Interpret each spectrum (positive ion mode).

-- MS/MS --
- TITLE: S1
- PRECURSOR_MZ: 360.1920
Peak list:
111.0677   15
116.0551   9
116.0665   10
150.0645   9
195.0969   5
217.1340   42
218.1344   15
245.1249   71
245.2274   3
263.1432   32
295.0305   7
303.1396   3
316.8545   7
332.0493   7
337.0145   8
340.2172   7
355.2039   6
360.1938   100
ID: Ion C19H26N3O4+, likely [M+H]+ of C19H25N3O4; structure open. A better scan would help confirm this. Retention 2.3 min.
Annotated peaks: 150.0645 = C7H8N3O+ | 217.1340 = C13H17N2O+ | 245.1249 = C14H17N2O2+ | 360.1938 = C19H26N3O4+ (precursor)
Candidates for C19H25N3O4 [M+H]+, with the chance of each: Pro-Phe-Pro, O=C(NC(Cc1ccccc1)C(=O)N1CCCC1C(=O)O)C1CCCN1 32% | Phe-Pro-Pro, NC(Cc1ccccc1)C(=O)N1CCCC1C(=O)N1CCCC1C(=O)O 4% | Pro-Pro-Phe, O=C(O)C(Cc1ccccc1)NC(=O)C1CCCN1C(=O)C1CCCN1 3% | not listed 61%

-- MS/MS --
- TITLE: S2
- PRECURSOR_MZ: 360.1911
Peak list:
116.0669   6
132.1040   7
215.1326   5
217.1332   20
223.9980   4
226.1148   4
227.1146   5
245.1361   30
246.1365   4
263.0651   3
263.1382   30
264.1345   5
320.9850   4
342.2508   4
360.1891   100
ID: [M+H]+ of C19H25N3O4; a weak lead is Pro-Phe-Pro, O=C(NC(Cc1ccccc1)C(=O)N1CCCC1C(=O)O)C1CCCN1 or something close to it. Likely class: Polypeptides. A better scan would help confirm this. Retention 2.3 min.
Annotated peaks: 217.1332 = C13H17N2O+ | 263.1382 = C14H19N2O3+ (loss of C5H7NO) | 360.1891 = C19H26N3O4+ (precursor)
Candidates for C19H25N3O4 [M+H]+, with the chance of each: Pro-Phe-Pro, O=C(NC(Cc1ccccc1)C(=O)N1CCCC1C(=O)O)C1CCCN1 65% | Phe-Pro-Pro, NC(Cc1ccccc1)C(=O)N1CCCC1C(=O)N1CCCC1C(=O)O 7% | not listed 28%

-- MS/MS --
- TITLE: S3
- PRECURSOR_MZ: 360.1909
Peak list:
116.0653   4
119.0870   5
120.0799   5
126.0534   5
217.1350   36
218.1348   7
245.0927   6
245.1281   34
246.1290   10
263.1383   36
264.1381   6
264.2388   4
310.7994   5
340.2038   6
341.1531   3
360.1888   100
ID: [M+H]+ of C19H25N3O4; a weak lead is Pro-Phe-Pro, O=C(NC(Cc1ccccc1)C(=O)N1CCCC1C(=O)O)C1CCCN1 or something close to it. Likely class: Polypeptides. Retention 2.3 min.
Annotated peaks: 120.0799 = C8H10N+ | 126.0534 = C6H8NO2+ | 217.1350 = C13H17N2O+ | 245.1281 = C14H17N2O2+ | 263.1383 = C14H19N2O3+ (loss of C5H7NO) | 264.1381 = C18H18NO+ (loss of CH8N2O3) | 360.1888 = C19H26N3O4+ (precursor)
Candidates for C19H25N3O4 [M+H]+, with the chance of each: Pro-Phe-Pro, O=C(NC(Cc1ccccc1)C(=O)N1CCCC1C(=O)O)C1CCCN1 69% | Phe-Pro-Pro, NC(Cc1ccccc1)C(=O)N1CCCC1C(=O)N1CCCC1C(=O)O 8% | not listed 23%

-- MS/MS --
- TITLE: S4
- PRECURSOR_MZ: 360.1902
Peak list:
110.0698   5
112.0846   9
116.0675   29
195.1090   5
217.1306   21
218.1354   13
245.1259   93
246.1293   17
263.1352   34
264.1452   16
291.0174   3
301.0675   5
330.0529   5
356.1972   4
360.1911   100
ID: [M+H]+ of C19H25N3O4; a weak lead is Pro-Phe-Pro, O=C(NC(Cc1ccccc1)C(=O)N1CCCC1C(=O)O)C1CCCN1 or something close to it. Likely class: Polypeptides. Retention 2.3 min.
Annotated peaks: 110.0698 = C5H8N3+ | 218.1354 = C10H20NO4+ | 245.1259 = C14H17N2O2+ | 263.1352 = C14H19N2O3+ (loss of C5H7NO) | 360.1911 = C19H26N3O4+ (precursor)
Candidates for C19H25N3O4 [M+H]+, with the chance of each: Pro-Phe-Pro, O=C(NC(Cc1ccccc1)C(=O)N1CCCC1C(=O)O)C1CCCN1 70% | Phe-Pro-Pro, NC(Cc1ccccc1)C(=O)N1CCCC1C(=O)N1CCCC1C(=O)O 8% | not listed 22%

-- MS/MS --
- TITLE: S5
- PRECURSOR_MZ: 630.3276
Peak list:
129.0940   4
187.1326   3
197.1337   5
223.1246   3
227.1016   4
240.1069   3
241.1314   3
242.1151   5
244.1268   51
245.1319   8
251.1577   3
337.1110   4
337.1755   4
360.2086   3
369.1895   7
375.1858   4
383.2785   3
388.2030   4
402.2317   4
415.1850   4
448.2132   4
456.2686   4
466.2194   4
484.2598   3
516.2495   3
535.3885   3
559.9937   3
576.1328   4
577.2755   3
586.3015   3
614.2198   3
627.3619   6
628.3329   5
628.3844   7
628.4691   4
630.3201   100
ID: Ion C30H44N7O8+, likely [M+H]+ of C30H43N7O8; structure open. A better scan would help confirm this. Retention 2.3 min.
Annotated peaks: 187.1326 = C10H19O3+ | 223.1246 = C15H15N2+ | 241.1314 = C15H17N2O+ | 516.2495 = C24H34N7O6+ | 577.2755 = C30H37N6O6+ (loss of 2 H2O + NH3) | 586.3015 = C28H40N7O7+ (loss of C2H4O) | 630.3201 = C30H44N7O8+ (precursor)
Candidates for C30H43N7O8 [M+H]+, with the chance of each: NCCCCC(NC(=O)C1CCC(=O)N1)C(=O)NC(Cc1ccccc1)C(=O)N1CCCC1C(=O)NC(CCC(N)=O)C(=O)O (in silico) 15% | not listed 85%

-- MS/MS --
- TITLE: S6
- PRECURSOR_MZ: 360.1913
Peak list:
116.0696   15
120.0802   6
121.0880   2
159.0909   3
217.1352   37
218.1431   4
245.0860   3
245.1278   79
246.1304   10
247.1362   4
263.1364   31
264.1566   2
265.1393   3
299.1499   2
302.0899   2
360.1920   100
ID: [M+H]+ of C19H25N3O4; a weak lead is Pro-Phe-Pro, O=C(NC(Cc1ccccc1)C(=O)N1CCCC1C(=O)O)C1CCCN1 or something close to it. Likely class: Polypeptides. Retention 2.4 min.
Annotated peaks: 116.0696 = C5H10NO2+ | 120.0802 = C8H10N+ | 159.0909 = C10H11N2+ | 245.1278 = C14H17N2O2+ | 263.1364 = C14H19N2O3+ (loss of C5H7NO) | 360.1920 = C19H26N3O4+ (precursor)
Candidates for C19H25N3O4 [M+H]+, with the chance of each: Pro-Phe-Pro, O=C(NC(Cc1ccccc1)C(=O)N1CCCC1C(=O)O)C1CCCN1 70% | Phe-Pro-Pro, NC(Cc1ccccc1)C(=O)N1CCCC1C(=O)N1CCCC1C(=O)O 8% | not listed 22%

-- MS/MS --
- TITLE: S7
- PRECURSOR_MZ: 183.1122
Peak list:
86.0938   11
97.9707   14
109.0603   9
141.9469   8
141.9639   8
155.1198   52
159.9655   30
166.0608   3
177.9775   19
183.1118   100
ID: The ion is C9H15N2O2+. A better scan would help confirm this. Retention 2.4 min.

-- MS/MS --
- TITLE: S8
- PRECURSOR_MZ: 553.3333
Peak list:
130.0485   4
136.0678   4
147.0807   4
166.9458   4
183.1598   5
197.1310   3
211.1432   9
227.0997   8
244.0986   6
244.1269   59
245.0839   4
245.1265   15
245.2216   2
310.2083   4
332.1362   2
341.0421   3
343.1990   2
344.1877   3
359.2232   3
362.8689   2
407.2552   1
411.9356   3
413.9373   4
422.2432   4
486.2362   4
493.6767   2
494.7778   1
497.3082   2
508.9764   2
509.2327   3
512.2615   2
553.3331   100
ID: Ion C26H45N6O7+, likely [M+H]+ of C26H44N6O7; structure open. Retention 2.5 min.
Annotated peaks: 130.0485 = C5H8NO3+ | 147.0807 = C10H11O+ | 183.1598 = C9H19N4+ | 197.1310 = C15H17+ | 211.1432 = C11H19N2O2+ | 245.1265 = C14H17N2O2+ | 422.2432 = C25H32N3O3+ | 553.3331 = C26H45N6O7+ (precursor)
Candidates for C26H44N6O7 [M+H]+, with the chance of each: CC(C)CC(N)C(=O)N1CCCC1C(=O)NC(C(=O)N1CCCC1C(=O)NC(CCC(N)=O)C(=O)O)C(C)C 38% | not listed 62%

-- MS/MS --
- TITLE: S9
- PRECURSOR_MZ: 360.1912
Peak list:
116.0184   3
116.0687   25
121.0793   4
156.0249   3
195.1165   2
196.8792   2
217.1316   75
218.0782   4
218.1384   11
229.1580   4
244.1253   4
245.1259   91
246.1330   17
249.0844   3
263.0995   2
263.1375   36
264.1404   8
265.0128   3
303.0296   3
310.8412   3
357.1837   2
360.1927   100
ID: Likely Pro-Phe-Pro, O=C(NC(Cc1ccccc1)C(=O)N1CCCC1C(=O)O)C1CCCN1 or a close isomer (C19H25N3O4, [M+H]+). Likely class: Polypeptides. Retention 2.5 min.
Annotated peaks: 116.0687 = C5H10NO2+ | 217.1316 = C13H17N2O+ | 218.0782 = C12H12NO3+ | 218.1384 = C10H20NO4+ | 229.1580 = C16H21O+ | 245.1259 = C14H17N2O2+ | 263.1375 = C14H19N2O3+ (loss of C5H7NO) | 360.1927 = C19H26N3O4+ (precursor)
Candidates for C19H25N3O4 [M+H]+, with the chance of each: Pro-Phe-Pro, O=C(NC(Cc1ccccc1)C(=O)N1CCCC1C(=O)O)C1CCCN1 71% | Phe-Pro-Pro, NC(Cc1ccccc1)C(=O)N1CCCC1C(=O)N1CCCC1C(=O)O 8% | not listed 21%

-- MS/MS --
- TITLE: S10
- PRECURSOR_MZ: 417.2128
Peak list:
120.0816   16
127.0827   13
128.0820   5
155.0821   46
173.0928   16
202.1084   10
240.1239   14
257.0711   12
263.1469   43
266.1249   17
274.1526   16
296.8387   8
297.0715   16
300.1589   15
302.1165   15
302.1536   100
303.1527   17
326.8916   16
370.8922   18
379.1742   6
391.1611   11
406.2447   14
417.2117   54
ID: Ion C21H29N4O5+, likely [M+H]+ of C21H28N4O5; structure open. Likely class: Polypeptides. A better scan would help confirm this. Retention 2.5 min.
Annotated peaks: 120.0816 = C8H10N+ | 128.0820 = C5H10N3O+ | 155.0821 = C7H11N2O2+ | 173.0928 = C7H13N2O3+ | 202.1084 = C9H16NO4+ | 240.1239 = C12H18NO4+ | 274.1526 = C15H20N3O2+ | 300.1589 = C18H22NO3+ | 302.1165 = C20H16NO2+ | 417.2117 = C21H29N4O5+ (precursor)
Candidates for C21H28N4O5 [M+H]+, with the chance of each: NCC(=O)N1CCCC1C(=O)NC(Cc1ccccc1)C(=O)N1CCCC1C(=O)O (in silico) 14% | not listed 86%

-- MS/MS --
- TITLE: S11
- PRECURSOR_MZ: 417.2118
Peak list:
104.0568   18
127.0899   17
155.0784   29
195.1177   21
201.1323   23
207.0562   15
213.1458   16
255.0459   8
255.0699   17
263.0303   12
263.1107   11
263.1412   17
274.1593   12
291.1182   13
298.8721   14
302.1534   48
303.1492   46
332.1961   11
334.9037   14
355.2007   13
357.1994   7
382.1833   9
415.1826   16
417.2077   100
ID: Ion C21H29N4O5+, likely [M+H]+ of C21H28N4O5; structure open. Likely class: Polypeptides. A better scan would help confirm this. Retention 2.6 min.
Annotated peaks: 195.1177 = C15H15+ | 201.1323 = C8H17N4O2+ | 207.0562 = C13H7N2O+ | 255.0699 = C9H11N4O5+ | 263.1107 = C12H15N4O3+ | 263.1412 = C19H19O+ | 274.1593 = C20H20N+ | 303.1492 = C20H19N2O+ | 332.1961 = C18H26N3O3+ (loss of C3H3NO2) | 417.2077 = C21H29N4O5+ (precursor)
Candidates for C21H28N4O5 [M+H]+, with the chance of each: NCC(=O)N1CCCC1C(=O)NC(Cc1ccccc1)C(=O)N1CCCC1C(=O)O (in silico) 14% | not listed 86%

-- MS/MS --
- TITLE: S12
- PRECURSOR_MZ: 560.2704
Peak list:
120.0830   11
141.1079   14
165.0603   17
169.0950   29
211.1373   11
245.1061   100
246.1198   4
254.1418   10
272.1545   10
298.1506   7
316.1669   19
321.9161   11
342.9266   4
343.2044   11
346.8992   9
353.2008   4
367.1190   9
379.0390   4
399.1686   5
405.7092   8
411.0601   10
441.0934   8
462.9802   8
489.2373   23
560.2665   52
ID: Likely CC(N)C(=O)N1CCCC1C(=O)NC(Cc1ccccc1)C(=O)N1CCCC1C(=O)NC(CCC(=O)O)C(=O)O or a close isomer (C27H37N5O8, [M+H]+). A better scan would help confirm this. Retention 2.6 min.
Annotated peaks: 211.1373 = C6H19N4O4+ | 254.1418 = C14H16N5+ | 272.1545 = C7H22N5O6+ | 489.2373 = C24H33N4O7+ (loss of C3H5NO) | 560.2665 = C27H38N5O8+ (precursor)
Candidates for C27H37N5O8 [M+H]+, with the chance of each: CC(N)C(=O)N1CCCC1C(=O)NC(Cc1ccccc1)C(=O)N1CCCC1C(=O)NC(CCC(=O)O)C(=O)O 72% | not listed 28%

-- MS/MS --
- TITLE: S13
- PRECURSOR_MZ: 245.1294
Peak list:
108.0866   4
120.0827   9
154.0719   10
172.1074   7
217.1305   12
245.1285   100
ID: [M+H]+ of C14H16N2O2; a weak lead is cyclo(L-Phe-D-Pro), O=C1NC(Cc2ccccc2)C(=O)N2CCCC12 or something close to it. Retention 2.6 min.
Annotated peaks: 217.1305 = C13H17N2O+ (loss of CO) | 245.1285 = C14H17N2O2+ (precursor)
Candidates for C14H16N2O2 [M+H]+, with the chance of each: cyclo(L-Phe-D-Pro), O=C1NC(Cc2ccccc2)C(=O)N2CCCC12 47% | not listed 53%

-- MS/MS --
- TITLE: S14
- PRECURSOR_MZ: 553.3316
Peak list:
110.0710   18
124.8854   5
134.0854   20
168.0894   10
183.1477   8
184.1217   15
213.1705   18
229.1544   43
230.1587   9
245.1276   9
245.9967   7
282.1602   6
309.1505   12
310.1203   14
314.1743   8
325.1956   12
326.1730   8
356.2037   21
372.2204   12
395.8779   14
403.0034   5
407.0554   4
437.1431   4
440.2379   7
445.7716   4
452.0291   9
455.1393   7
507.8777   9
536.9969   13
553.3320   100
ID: Ion C26H45N6O7+, likely [M+H]+ of C26H44N6O7; structure open. A better scan would help confirm this. Retention 2.7 min.
Annotated peaks: 110.0710 = C5H8N3+ | 183.1477 = C10H19N2O+ | 213.1705 = C10H21N4O+ | 229.1544 = C11H21N2O3+ | 245.1276 = C14H17N2O2+ | 282.1602 = C17H20N3O+ | 309.1505 = C9H21N6O6+ | 314.1743 = C19H24NO3+ | 326.1730 = C15H24N3O5+ | 356.2037 = C18H30NO6+ | 372.2204 = C16H30N5O5+ | 440.2379 = C21H34N3O7+ | 553.3320 = C26H45N6O7+ (precursor)

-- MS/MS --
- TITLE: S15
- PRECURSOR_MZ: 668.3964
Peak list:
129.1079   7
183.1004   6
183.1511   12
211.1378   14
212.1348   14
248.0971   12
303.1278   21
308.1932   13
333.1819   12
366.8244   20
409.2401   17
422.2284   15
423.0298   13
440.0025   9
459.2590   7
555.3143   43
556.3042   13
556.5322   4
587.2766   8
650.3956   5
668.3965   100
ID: Best ion formula, uncertain: C31H54N7O9+. A better scan would help confirm this. Retention 2.7 min.
Annotated peaks: 183.1004 = C10H15O3+ | 212.1348 = C5H18N5O4+ | 248.0971 = C7H14N5O5+ | 422.2284 = C21H32N3O6+ | 668.3965 = C31H54N7O9+ (precursor)
Candidates for C31H53N7O9 [M+H]+, with the chance of each: CCC(C)C(N)C(=O)N1CCCC1C(=O)N1CCCC1C(=O)NC(CC(C)C)C(=O)NC(C(=O)NC(CCC(N)=O)C(=O)O)C(C)O 24% | not listed 76%

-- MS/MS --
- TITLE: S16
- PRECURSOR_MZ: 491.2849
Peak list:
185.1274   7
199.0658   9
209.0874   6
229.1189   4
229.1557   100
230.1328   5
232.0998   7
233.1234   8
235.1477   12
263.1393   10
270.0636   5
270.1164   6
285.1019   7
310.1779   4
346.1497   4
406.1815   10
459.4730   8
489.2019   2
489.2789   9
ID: Best ion formula, uncertain: C25H39N4O6+. Retention 2.7 min.
Annotated peaks: 185.1274 = C9H17N2O2+ | 209.0874 = C5H13N4O5+ | 233.1234 = C8H17N4O4+ | 235.1477 = C18H19+
Candidates for C25H38N4O6 [M+H]+, with the chance of each: tyrosyl-l-valyl-l-prolyl-l-leucine, CC(C)CC(NC(=O)C1CCCN1C(=O)C(NC(=O)C(N)Cc1ccc(O)cc1)C(C)C)C(=O)O 34% | not listed 66%

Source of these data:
Source: Staphylococcus aureus
Mass spectrometer: maXis
Study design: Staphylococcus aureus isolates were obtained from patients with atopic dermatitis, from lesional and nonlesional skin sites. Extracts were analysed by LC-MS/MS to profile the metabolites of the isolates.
Clinical group: atopic dermatitis
Extract: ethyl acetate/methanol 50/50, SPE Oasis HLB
Material: bacterial isolate extract
Project: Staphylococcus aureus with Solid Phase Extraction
